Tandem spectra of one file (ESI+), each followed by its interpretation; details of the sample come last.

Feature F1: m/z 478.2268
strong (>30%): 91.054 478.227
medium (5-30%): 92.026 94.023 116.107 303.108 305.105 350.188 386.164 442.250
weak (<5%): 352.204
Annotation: Losses from the precursor: HCl to 442.250. Small ions: 91.054 C7H7+. Retention time: 4.8 min.

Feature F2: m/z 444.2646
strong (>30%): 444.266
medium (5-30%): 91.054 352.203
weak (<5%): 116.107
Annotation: Ranked ion formulas (unconfirmed): C26H39NO3P+ (100% of fragment height). Small ions: 91.054 C7H7+. Retention time: 4.8 min.

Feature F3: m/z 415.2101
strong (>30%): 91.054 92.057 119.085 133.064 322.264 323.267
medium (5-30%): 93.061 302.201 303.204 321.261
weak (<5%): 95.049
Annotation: [M+H]+ of C24H30O6; a weak lead is Dimethyldibenzylidene sorbitol, Cc1ccc(C2OC3COC(c4ccc(C)c(C)c4)OC3C(C(O)CO)O2)cc1C or something close to it. Estimated probability 0.58. Retention time: 4.9 min.
Possible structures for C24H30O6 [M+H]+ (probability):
- Dimethyldibenzylidene sorbitol, Cc1ccc(C2OC3COC(c4ccc(C)c(C)c4)OC3C(C(O)CO)O2)cc1C, p=24%
- Cc1cc(C)cc(C2OC3COC(c4cc(C)cc(C)c4)OC3C(C(O)CO)O2)c1, p=8%
- CCc1ccc(C2OC3COC(c4ccc(CC)cc4)OC3C(C(O)CO)O2)cc1, p=6%
- Cc1ccc(C2OC3COC(c4ccc(C)cc4C)OC3C(C(O)CO)O2)c(C)c1, p=5%
- Cc1ccc(C2OCC(C(O)C(O)C3COC(c4ccc(C)c(C)c4)O3)O2)cc1C, p=5%
- none of these, p=52%
Annotated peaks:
- 133.064 C9H9O+
- 119.085 C9H11+
- 95.049 C6H7O+
- 91.054 C7H7+

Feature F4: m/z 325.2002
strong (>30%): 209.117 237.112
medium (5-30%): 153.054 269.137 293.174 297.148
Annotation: C18H29O5+; most likely C18H28O5 as [M+H]+. No structure assigned. Estimated probability 0.82. Retention time: 4.9 min.
Annotated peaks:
- 293.174 C17H25O4+
- 269.137 C14H21O5+
- 237.112 C13H17O4+
- 209.117 C12H17O3+
- 153.054 C8H9O3+

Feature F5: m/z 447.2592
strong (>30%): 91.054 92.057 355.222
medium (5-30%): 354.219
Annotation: Ranked ion formulas (unconfirmed): C23H35N4O5+ (100% of fragment height). Small ions: 91.054 C7H7+. Retention time: 4.9 min.

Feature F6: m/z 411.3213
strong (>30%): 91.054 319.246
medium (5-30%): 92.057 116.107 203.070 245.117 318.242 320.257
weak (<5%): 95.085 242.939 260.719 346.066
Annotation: Ion formula probably C23H43N2O4+. This scan alone may not settle the call. Estimated probability 0.81. Retention time: 4.9 min.
Annotated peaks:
- 320.257 C20H34NO2+
- 318.242 C20H32NO2+
- 203.070 C12H11O3+
- 116.107 C6H14NO+
- 95.085 C7H11+
- 91.054 C7H7+

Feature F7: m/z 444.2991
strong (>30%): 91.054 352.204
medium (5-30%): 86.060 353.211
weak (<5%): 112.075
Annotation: Ranked ion formulas (unconfirmed): C29H38N3O+ (92% of fragment height). Top candidate: [M+H]+ of C29H37N3O. Assuming C29H38N3O+: main product ions: 352.204 C26H26N+, 112.075 C6H10NO+, 91.054 C7H7+, 86.060 C4H8NO+. Retention time: 5.0 min.

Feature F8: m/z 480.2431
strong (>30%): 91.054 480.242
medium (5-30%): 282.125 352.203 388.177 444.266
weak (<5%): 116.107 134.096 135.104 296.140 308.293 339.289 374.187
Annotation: Losses from the precursor: HCl to 444.266. Small ions: 134.096 C9H12N+, 91.054 C7H7+. Retention time: 5.0 min.

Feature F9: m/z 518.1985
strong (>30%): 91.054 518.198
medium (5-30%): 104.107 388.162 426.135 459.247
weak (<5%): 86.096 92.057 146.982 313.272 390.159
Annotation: Small ions: 104.107 C5H14NO+, 91.054 C7H7+, 86.096 C5H12N+. Retention time: 5.0 min.

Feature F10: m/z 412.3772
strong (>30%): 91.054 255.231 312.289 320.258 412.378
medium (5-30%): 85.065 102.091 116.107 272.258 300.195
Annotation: Ion formula probably C25H50NO3+. This scan alone may not settle the call. Estimated probability 0.55. Retention time: 5.0 min.
Possible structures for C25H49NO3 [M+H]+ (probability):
- CCCCCCCCCCCCCC(=O)OCCN1C(C)(C)CC(O)CC1(C)C (in silico), p=10%
- none of these, p=90%
Annotated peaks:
- 412.378 precursor
- 312.289 C19H38NO2+
- 272.258 C16H34NO2+
- 255.231 C16H31O2+
- 116.107 C6H14NO+
- 102.091 C5H12NO+
- 91.054 C7H7+
- 85.065 C5H9O+

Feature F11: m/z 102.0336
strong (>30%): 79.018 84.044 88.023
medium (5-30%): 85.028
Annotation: No annotation. Retention time: 5.1 min.

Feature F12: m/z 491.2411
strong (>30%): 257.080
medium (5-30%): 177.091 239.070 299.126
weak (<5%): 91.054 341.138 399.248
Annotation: C30H35O6+; most likely C30H34O6 as [M+H]+. No structure assigned. Estimated probability 0.75. Retention time: 5.2 min.
Annotated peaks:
- 341.138 C20H21O5+
- 299.126 C18H19O4+
- 257.080 C15H13O4+
- 239.070 C15H11O3+
- 177.091 C11H13O2+
- 91.054 C7H7+

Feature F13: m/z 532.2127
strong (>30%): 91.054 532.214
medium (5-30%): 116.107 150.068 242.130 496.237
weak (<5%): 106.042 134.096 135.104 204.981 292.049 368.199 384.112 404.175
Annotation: Losses from the precursor: HCl to 496.237. Small ions: 91.054 C7H7+. Retention time: 5.2 min.

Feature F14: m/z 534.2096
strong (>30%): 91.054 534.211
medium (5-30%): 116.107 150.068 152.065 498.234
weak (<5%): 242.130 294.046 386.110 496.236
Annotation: Losses from the precursor: HCl to 498.234. Small ions: 91.054 C7H7+. Retention time: 5.2 min.

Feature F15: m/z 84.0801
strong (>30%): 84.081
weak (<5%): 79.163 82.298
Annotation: Ion formula probably C5H10N+. This scan alone may not settle the call. Retention time: 5.2 min.

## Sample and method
Sample origin: Homo sapiens
Acquired on: Q Exactive
Clinical group: no disease reported
Extract: methanol-water (1:1)
Material: tooth powder
Method: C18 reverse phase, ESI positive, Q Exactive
Study: phase2 1000 teeth
Keywords: Teeth, Stains
